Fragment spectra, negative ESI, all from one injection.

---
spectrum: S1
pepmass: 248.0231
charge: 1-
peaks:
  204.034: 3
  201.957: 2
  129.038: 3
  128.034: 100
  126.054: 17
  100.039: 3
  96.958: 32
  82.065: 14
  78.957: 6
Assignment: Ion formula probably C8H10NO6S-. Estimated probability 0.63. Eluted at 115 s. CE 30.

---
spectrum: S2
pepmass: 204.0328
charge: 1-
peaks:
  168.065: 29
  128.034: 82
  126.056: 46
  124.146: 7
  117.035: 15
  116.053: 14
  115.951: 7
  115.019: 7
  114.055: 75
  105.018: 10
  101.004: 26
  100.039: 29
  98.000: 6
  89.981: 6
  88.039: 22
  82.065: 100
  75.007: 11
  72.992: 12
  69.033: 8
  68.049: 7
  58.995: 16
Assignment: No formula scored well. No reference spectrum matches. Eluted at 115 s. CE 30.

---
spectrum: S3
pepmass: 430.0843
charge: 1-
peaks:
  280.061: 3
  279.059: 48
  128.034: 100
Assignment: Tentative formulas, best first: C21H15F3N3O2S- (score 0.57, explains 93%). The first would be C21H16F3N3O2S as [M-H]-. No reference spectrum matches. Eluted at 115 s. CE 30.

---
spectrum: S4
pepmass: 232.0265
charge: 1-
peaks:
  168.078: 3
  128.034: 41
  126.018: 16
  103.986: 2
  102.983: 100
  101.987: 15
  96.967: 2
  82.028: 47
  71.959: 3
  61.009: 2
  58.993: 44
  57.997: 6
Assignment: Neutral losses: C5H7NO3 to 102.983. No formula scored well. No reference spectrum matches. Eluted at 115 s. CE 30.

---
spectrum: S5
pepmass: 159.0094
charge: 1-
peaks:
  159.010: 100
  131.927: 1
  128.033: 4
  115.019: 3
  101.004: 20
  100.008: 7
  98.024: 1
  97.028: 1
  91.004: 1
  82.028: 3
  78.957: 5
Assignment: Neutral losses: CO2 to 115.019. No formula scored well. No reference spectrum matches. Eluted at 115 s. CE 30.

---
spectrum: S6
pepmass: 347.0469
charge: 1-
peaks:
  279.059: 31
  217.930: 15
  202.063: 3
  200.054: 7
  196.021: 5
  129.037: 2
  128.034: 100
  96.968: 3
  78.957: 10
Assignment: Tentative formulas, best first: C12H16N2O6PS- (score 0.11, explains 74%). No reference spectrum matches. Eluted at 116 s. CE 30.

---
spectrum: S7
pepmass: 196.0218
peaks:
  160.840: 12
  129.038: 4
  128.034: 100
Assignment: Reads as inorganic or metal-containing ion. This scan alone may not settle the call. Estimated probability 0.74. Eluted at 116 s. CE 30.

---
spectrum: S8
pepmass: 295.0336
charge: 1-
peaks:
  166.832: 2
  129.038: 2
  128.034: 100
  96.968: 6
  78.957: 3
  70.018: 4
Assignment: Tentative formulas, best first: C8H12N2O8P- (score 0.57, explains 65%); C13H6F3N2O3- (score 0.17, explains 61%). The first would be C8H13N2O8P as [M-H]-. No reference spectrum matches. Eluted at 116 s. CE 30.

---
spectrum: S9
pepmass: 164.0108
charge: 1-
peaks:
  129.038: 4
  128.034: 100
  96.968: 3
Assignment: Ion formula probably C5H7ClNO3-. Estimated probability 0.81. Eluted at 116 s. CE 30.
Ranked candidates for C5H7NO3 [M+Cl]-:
  Pyroglutamic acid, O=C1CCC(C(=O)O)N1 (0.13)
  none of these (0.87)

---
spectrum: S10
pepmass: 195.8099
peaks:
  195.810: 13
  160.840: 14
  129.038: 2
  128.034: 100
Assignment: Reads as inorganic or metal-containing ion. This scan alone may not settle the call. Estimated probability 0.78. The spectrum may be mixed. Eluted at 117 s. CE 30.

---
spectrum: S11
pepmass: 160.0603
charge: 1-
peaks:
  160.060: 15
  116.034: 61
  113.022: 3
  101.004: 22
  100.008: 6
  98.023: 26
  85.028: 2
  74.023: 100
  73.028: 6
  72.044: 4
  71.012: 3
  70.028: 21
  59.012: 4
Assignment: C6H10NO4-; most likely C6H11NO4 as [M-H]-. No structure assigned. Likely class: Carboxylic acids and derivatives. Estimated probability 0.89. Eluted at 119 s. CE 30.
Ranked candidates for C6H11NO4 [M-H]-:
  N-acetyl-threonine, CC(=O)NC(C(=O)O)C(C)O (0.21)
  none of these (0.79)

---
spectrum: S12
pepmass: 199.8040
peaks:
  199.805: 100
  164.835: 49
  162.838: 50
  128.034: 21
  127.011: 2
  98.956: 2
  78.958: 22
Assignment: Reads as inorganic or metal-containing ion. Estimated probability 0.80. Eluted at 120 s. CE 30.

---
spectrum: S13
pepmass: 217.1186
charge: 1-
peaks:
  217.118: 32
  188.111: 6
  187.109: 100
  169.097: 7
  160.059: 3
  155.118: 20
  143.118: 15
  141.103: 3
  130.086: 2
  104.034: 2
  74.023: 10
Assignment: Neutral losses: C2H2O3 to 143.118. Fragments: 155.118 C8H15N2O-, 143.118 C7H15N2O-, 74.023 C2H4NO2-. C9H17N2O4-; most likely C9H18N2O4 as [M-H]-. No structure assigned. Eluted at 121 s. CE 30.

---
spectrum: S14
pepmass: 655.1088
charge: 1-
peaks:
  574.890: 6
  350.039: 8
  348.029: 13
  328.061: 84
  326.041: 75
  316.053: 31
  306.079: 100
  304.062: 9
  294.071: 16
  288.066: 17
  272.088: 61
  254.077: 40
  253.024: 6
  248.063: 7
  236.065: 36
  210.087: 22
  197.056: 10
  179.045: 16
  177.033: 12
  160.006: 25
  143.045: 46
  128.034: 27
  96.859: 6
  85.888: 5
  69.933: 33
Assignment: No formula scored well. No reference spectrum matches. Eluted at 122 s. CE 30.

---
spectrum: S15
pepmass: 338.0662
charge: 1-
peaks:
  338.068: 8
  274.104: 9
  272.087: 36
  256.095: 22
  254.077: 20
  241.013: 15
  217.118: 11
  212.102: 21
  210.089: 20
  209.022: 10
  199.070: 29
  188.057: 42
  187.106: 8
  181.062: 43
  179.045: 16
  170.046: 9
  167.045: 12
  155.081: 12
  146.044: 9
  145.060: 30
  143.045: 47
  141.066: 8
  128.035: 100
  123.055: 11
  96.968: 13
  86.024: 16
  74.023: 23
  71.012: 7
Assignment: [M-H]- of C10H17N3O8S; a weak lead is NC(CCC(=O)NC(CS(=O)O)C(=O)NCC(=O)O)C(=O)O or something close to it. Likely class: Carboxylic acids and derivatives. Estimated probability 0.68. Eluted at 123 s. CE 30.
Ranked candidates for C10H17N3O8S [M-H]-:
  NC(CCC(=O)NC(CS(=O)O)C(=O)NCC(=O)O)C(=O)O (0.68)
  none of these (0.32)

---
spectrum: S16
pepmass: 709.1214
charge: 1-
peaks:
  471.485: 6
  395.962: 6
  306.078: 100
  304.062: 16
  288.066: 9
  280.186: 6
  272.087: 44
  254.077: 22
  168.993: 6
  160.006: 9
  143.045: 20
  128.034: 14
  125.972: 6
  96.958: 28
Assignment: No formula scored well. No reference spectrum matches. Eluted at 123 s. CE 30.

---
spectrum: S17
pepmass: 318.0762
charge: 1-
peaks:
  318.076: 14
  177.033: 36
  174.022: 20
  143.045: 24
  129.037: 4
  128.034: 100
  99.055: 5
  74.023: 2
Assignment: [M-H]- of C11H17N3O6S; a weak lead is NC(CSCN1C(=O)CCC1C(=O)O)C(=O)NCC(=O)O or something close to it. Likely class: Carboxylic acids and derivatives. Estimated probability 0.57. Eluted at 124 s. CE 30.
Ranked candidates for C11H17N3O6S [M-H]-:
  NC(CSCN1C(=O)CCC1C(=O)O)C(=O)NCC(=O)O (0.57)
  none of these (0.43)

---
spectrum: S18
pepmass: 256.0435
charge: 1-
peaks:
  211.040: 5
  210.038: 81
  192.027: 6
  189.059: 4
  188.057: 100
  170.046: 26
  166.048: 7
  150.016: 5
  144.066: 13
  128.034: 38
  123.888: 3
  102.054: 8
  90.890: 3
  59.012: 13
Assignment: The ion is C8H11NNaO7-. Likely class: Carboxylic acids and derivatives. Another ion of the same compound would help confirm this. Estimated probability 0.98. Eluted at 124 s. CE 30.

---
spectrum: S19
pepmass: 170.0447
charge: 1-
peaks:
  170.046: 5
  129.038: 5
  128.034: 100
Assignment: C7H8NO4-; most likely C7H9NO4 as [M-H]-. No structure assigned. Estimated probability 0.71. Eluted at 125 s. CE 30.

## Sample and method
Organism or sample type: Homo sapiens
MS platform: Agilent 6545 QTOF
Preparation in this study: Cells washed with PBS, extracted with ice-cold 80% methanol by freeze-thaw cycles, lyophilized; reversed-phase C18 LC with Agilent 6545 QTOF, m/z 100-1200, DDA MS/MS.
Strain: MDA-MB-231
Genotype: KDM2B knockdown (shKDM2B)
Material: breast cancer cells
Extract: 80% methanol
Sample: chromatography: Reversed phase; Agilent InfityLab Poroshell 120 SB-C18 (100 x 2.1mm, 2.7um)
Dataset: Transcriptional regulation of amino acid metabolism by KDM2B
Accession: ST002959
